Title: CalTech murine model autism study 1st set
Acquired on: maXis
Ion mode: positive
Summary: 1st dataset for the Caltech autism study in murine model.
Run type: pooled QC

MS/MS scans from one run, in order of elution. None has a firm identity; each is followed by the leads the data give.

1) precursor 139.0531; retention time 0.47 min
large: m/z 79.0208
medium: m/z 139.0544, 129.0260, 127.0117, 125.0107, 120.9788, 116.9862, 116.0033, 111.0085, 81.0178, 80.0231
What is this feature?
Ion C3H11N2O2S+, likely [M+H]+ of C3H10N2O2S; structure open. This scan alone may not settle the call.
Peaks: m/z 139.0544 C3H11N2O2S+ (precursor); m/z 79.0208 C2H7OS+ (CH4N2O lost)

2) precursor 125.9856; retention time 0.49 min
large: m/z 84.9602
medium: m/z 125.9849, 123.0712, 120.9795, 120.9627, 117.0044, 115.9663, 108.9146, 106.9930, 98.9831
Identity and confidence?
Probably not a sample metabolite as such: calcium adduct ion, CaC3H4NO2+. This scan alone may not settle the call.

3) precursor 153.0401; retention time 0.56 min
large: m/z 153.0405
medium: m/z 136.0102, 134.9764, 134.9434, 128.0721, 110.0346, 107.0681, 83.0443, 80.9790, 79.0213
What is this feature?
Tentatively Oxypurinol, O=c1nc2[nH][nH]cc-2c(=O)[nH]1 (C5H4N4O2, [M+H]+).

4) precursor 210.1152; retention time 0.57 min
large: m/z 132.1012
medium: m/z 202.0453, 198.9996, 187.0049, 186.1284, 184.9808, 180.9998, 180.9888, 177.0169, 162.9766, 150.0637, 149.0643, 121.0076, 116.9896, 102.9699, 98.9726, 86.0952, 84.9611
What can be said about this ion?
Best ion formula, uncertain: C8H20NO3S+.
Peaks: m/z 132.1012 C6H14NO2+ (C2H6OS lost); m/z 86.0952 C5H12N+

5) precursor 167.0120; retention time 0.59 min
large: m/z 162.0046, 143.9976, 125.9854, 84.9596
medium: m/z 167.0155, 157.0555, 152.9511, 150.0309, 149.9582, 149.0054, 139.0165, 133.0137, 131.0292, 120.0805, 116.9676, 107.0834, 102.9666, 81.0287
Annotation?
Likely inorganic or metal-containing ion.

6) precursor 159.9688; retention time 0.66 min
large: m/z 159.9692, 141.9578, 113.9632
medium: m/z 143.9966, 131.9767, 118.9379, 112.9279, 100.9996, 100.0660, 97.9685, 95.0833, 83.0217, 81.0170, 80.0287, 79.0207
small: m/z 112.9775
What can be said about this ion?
Best ion formula, uncertain: C4H2NO4S+. This scan alone may not settle the call.
Peaks: m/z 159.9692 C4H2NO4S+ (precursor); m/z 141.9578 C4NO3S+ (H2O lost); m/z 113.9632 C3NO2S+ (CH2O2 lost); m/z 97.9685 C3NOS+ (CH2O3 lost)

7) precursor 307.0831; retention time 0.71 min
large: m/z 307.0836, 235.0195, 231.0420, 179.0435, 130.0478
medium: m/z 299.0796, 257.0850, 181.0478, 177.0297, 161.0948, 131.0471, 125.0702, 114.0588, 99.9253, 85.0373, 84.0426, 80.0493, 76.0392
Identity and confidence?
Fragments with one fitting formula: 80.0493 C5H6N+, 76.0392 C2H6NO2+.

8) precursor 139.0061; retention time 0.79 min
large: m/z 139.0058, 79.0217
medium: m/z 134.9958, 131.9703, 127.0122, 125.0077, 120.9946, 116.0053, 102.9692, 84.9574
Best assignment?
Best ion formula, uncertain: C3H7O4S+. This scan alone may not settle the call.
Peaks: m/z 139.0058 C3H7O4S+ (precursor); m/z 120.9946 C3H5O3S+ (H2O lost)
